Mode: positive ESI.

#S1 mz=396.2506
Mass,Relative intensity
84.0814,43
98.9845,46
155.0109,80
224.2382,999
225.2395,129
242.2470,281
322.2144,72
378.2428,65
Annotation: Fragment formulas: 322.2144 C15H33NO4P+, 224.2382 C15H30N+, 155.0109 C3H8O5P+. C18H39NO6P+; most likely C18H38NO6P as [M+H]+. No structure assigned. Estimated probability 0.79. tR 337 s.

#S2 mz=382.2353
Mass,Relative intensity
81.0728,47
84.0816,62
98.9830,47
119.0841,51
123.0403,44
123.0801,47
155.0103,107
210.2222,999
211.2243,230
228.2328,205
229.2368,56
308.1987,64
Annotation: Fragment formulas: 308.1987 C14H31NO4P+, 228.2328 C14H30NO+, 210.2222 C14H28N+, 155.0103 C3H8O5P+. Best ion formula, uncertain: C17H37NO6P+. Estimated probability 0.66. tR 325 s.

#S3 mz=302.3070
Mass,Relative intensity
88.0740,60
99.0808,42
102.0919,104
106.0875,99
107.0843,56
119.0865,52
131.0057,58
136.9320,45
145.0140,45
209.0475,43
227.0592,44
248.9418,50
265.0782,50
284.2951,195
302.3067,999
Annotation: Assigned ions: 284.2951 C18H38NO+, 102.0919 C5H12NO+. C18H40NO2+; most likely C18H39NO2 as [M+H]+. No structure assigned. tR 353 s.

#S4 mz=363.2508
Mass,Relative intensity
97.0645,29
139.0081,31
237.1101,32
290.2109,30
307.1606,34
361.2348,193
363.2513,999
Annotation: Best ion formula, uncertain: C20H36NaO4+. This scan alone may not settle the call. tR 335 s.

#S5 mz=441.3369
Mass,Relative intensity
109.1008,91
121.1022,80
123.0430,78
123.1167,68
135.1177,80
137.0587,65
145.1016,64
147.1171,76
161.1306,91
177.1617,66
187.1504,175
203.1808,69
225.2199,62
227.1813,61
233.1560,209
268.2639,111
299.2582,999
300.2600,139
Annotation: The ion is C29H45O3+. This scan alone may not settle the call. Estimated probability 0.98. tR 360 s.
Structure candidates for C29H44O3 [M+H]+, most likely first: 11% Akebonic Acid, C=C1CCC2(C(=O)O)CCC3(C)C(=CCC4C5(C)CCC(O)C(C)(C)C5CCC43C)C2C1; 89% other

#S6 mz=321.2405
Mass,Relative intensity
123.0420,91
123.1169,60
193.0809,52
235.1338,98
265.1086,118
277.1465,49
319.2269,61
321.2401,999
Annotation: Best ion formula, uncertain: C18H34NaO3+. tR 435 s.

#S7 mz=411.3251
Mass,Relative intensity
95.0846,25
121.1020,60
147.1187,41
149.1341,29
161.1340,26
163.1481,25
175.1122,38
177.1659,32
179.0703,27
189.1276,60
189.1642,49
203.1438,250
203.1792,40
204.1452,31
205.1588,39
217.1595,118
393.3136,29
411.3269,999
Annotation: Main product ions: 217.1595 C15H21O+, 203.1438 C14H19O+, 189.1276 C13H17O+. C28H43O2+; most likely C28H42O2 as [M+H]+. No structure assigned. Estimated probability 0.83. tR 443 s.

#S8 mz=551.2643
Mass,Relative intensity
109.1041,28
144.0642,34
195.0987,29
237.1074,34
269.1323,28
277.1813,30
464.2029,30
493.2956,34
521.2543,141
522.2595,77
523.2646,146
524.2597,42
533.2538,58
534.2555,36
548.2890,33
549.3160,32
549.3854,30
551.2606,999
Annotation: Neutral losses: H2O to 533.2538, CH2O to 521.2543. Best ion formula, uncertain: C30H40NaO8+. This scan alone may not settle the call. tR 406 s.

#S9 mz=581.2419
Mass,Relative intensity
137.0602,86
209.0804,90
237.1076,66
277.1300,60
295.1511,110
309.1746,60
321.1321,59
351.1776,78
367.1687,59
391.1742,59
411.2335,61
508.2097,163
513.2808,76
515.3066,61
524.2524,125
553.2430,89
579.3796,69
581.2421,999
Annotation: The ion is C33H33N4O6+. This scan alone may not settle the call. Estimated probability 0.93. tR 385 s.
Structure candidates for C33H32N4O6 [M+H]+, most likely first: 10% CCC1=C(C)c2cc3nc(cc4[nH]c(c5c6[nH]c(cc1n2)c(C)c6C(=O)OC5=O)C(CCC(=O)O)C4C)C(C)=C3C(C)=O; 9% CCC1=C(C)c2cc3nc(cc4[nH]c(c5c6[nH]c(cc1n2)c(C)c6C(=O)OC5=O)C(CCC(=O)OC)C4C)C(C)=C3C=O; 5% CCC1=C(C)c2cc3nc(cc4[nH]c(c5c6[nH]c(cc1n2)c(C)c6OC(=O)C5=O)C(CCC(=O)O)C4C)C(C)=C3C1CO1 (in silico); 76% other

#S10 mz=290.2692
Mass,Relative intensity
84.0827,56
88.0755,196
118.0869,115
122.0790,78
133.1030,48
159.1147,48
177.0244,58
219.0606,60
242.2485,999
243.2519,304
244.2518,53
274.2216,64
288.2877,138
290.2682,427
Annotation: Best ion formula, uncertain: C16H36NO3+. This scan alone may not settle the call. Estimated probability 0.83. tR 318 s.

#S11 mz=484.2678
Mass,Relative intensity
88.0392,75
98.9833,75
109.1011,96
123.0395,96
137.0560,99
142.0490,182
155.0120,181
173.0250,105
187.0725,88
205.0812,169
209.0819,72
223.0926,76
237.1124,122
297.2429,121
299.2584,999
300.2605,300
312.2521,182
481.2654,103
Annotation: Tentatively the lipid LPS 15:0 (C21H42NO9P, [M+H]+). This scan alone may not settle the call. Estimated probability 0.57. tR 358 s.

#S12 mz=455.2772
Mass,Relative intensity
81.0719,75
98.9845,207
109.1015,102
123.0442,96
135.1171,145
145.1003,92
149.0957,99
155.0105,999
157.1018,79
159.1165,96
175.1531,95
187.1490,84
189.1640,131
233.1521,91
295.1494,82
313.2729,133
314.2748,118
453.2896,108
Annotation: C21H44O8P+; most likely C21H43O8P as [M+H]+. No structure assigned. Class: Glycerophospholipids. This scan alone may not settle the call. Estimated probability 0.87. tR 391 s.

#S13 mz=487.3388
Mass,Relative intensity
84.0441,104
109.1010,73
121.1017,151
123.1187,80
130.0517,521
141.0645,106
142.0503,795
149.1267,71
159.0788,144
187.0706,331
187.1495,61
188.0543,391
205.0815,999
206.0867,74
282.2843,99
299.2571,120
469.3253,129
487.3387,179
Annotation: Fragments with one fitting formula: 142.0503 C6H8NO3+, 121.1017 C9H13+, 109.1010 C8H13+, 84.0441 C4H6NO+. Formula: undetermined. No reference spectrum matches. tR 355 s.

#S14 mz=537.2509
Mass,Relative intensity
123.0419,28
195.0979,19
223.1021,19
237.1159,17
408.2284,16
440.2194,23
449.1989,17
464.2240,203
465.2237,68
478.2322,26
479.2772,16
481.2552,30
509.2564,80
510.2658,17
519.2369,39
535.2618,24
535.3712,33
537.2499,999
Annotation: Neutral losses: CO to 509.2564. Peaks explained: 509.2564 C31H33N4O3+, 464.2240 C31H30NO3+. Best ion formula, uncertain: C32H33N4O4+. Estimated probability 0.56. tR 447 s.
Structure candidates for C32H32N4O4 [M+H]+, most likely first: 13% C=Cc1c2[nH]c(c1C)C=C1NC(=C3c4[nH]c(c(C)c4C(=O)C3C(=O)O)C=c3[nH]c(c(C=O)c3CC)=C2)C(C)C1C; 6% C=Cc1c(C)c2cc3nc(cc4[nH]c(cc5nc(cc1[nH]2)C(C)=C5CC)c(C)c4C(=O)O)C(CCC(=O)O)=C3C; 4% C=Cc1c2[nH]c(c1C)C=C1NC(=C3c4[nH]c(c(C)c4C(=O)C3C(=O)O)C=c3[nH]c(c(C=O)c3C)=C2)C(CC)C1C; 77% other

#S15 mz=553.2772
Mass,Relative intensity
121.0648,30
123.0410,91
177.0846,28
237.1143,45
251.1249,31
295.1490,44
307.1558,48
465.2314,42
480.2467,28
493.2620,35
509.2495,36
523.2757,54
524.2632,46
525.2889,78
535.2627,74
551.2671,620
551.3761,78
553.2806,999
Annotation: Best ion formula, uncertain: C30H42NaO8+. This scan alone may not settle the call. tR 453 s.

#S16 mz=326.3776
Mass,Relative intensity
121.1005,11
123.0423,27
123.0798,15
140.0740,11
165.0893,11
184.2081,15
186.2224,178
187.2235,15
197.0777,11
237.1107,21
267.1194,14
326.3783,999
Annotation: [M]+ of C22H48N; a weak lead is Didecyl-dimethylammonium, CCCCCCCCCC[N+](C)(C)CCCCCCCCCC or something close to it. Class: Organonitrogen compounds. This scan alone may not settle the call. Estimated probability 0.59. tR 444 s.
Structure candidates for C22H48N [M]+, most likely first: 59% Didecyl-dimethylammonium, CCCCCCCCCC[N+](C)(C)CCCCCCCCCC; 41% other

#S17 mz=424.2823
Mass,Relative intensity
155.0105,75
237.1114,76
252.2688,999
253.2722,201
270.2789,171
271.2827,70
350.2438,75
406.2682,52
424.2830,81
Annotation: Tentatively the lipid LPE O-15:1 (C20H42NO6P, [M+H]+). This scan alone may not settle the call. Estimated probability 0.80. tR 373 s.

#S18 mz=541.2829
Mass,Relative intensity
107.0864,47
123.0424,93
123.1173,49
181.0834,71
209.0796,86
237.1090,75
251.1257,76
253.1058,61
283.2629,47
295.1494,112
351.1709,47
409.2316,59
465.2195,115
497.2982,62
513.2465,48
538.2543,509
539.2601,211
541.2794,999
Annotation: Fragments with one fitting formula: 123.1173 C9H15+, 107.0864 C8H11+. Formula: undetermined. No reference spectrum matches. tR 446 s.

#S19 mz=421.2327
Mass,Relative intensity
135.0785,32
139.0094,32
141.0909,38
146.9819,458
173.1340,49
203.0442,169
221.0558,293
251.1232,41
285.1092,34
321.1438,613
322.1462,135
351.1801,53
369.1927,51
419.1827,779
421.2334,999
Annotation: Assigned ions: 321.1438 C12H27NaO6P+, 221.0558 C6H15NaO5P+, 203.0442 C6H13NaO4P+, 146.9819 C2H5NaO4P+. C18H39NaO7P+; most likely C18H39O7P as [M+Na]+. No structure assigned. Class: Organic phosphoric acids and derivatives. Estimated probability 0.91. tR 401 s.
Structure candidates for C18H39O7P [M+Na]+, most likely first: 16% Tri(butoxyethyl)phosphate, CCCCOCCOP(=O)(OCCOCCCC)OCCOCCCC; 84% other

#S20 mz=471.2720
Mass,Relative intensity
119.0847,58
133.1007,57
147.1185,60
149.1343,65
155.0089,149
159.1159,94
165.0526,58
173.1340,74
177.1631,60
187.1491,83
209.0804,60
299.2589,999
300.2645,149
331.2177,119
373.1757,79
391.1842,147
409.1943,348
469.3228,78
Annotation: Assigned ions: 299.2589 C18H35O3+, 187.1491 C14H19+, 173.1340 C13H17+. Probably LPG 15:0, C21H43O9P, as [M+H]+. Estimated probability 0.74. tR 379 s.

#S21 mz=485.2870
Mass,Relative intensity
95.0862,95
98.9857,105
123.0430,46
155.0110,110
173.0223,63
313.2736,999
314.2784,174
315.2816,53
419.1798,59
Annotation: Peaks explained: 313.2736 C19H37O3+, 155.0110 C3H8O5P+. Probably LPG 16:0, C22H45O9P, as [M+H]+. Estimated probability 0.88. tR 404 s.

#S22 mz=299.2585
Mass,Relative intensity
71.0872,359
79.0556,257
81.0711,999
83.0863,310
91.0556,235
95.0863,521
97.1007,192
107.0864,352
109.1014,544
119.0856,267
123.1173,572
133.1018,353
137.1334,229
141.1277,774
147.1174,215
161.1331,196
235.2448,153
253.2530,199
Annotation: Neutral losses: CH2O2 to 253.2530. Peaks explained: 141.1277 C9H17O+, 133.1018 C10H13+, 123.1173 C9H15+, 109.1014 C8H13+, 95.0863 C7H11+, 81.0711 C6H9+. Tentatively 10-Oxooctadecanoic acid, CCCCCCCCC(=O)CCCCCCCCC(=O)O (C18H34O3, [M+H]+). Class: Fatty Acyls. Estimated probability 0.65. tR 434 s.
Structure candidates for C18H34O3 [M+H]+, most likely first: 65% 10-Oxooctadecanoic acid, CCCCCCCCC(=O)CCCCCCCCC(=O)O; 35% other

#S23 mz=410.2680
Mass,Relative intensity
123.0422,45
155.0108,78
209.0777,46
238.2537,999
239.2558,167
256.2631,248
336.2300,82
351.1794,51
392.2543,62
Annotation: Probably LPE O-14:1, C19H40NO6P, as [M+H]+. Estimated probability 0.90. tR 358 s.

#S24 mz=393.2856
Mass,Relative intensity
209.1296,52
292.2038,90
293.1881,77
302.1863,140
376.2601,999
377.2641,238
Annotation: Neutral losses: NH3 to 376.2601. Assigned ions: 376.2601 C21H34N3O3+, 293.1881 C16H25N2O3+, 292.2038 C16H26N3O2+, 209.1296 C11H17N2O2+. Tentatively CC(C)(C)C(=O)Nc1cc(NC(=O)C(C)(C)C)cc(NC(=O)C(C)(C)C)c1 (C21H33N3O3, [M+NH4]+). Class: Benzene and substituted derivatives. Estimated probability 0.67. tR 331 s.
Structure candidates for C21H33N3O3 [M+NH4]+, most likely first: 67% CC(C)(C)C(=O)Nc1cc(NC(=O)C(C)(C)C)cc(NC(=O)C(C)(C)C)c1; 5% N-[3,5-bis(2-methylbutanoylamino)phenyl]-2-methylbutanamide, CCC(C)C(=O)Nc1cc(NC(=O)C(C)CC)cc(NC(=O)C(C)CC)c1; 28% other

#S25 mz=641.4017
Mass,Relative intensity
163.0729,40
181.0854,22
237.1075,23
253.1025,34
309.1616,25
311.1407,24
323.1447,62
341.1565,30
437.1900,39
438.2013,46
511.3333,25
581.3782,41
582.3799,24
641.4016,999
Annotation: Best ion formula, uncertain: C36H58NaO8+. This scan alone may not settle the call. Estimated probability 0.80. tR 349 s.

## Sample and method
Organism or sample type: Rhinoceros unicornis
Acquired on: maXis
Study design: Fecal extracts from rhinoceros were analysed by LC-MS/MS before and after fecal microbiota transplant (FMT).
Sample: method: maXis C18 UHPLC positive; material: feces; extract: methanol
Study: SD Zoo - Rhino FMT - Maxis
MassIVE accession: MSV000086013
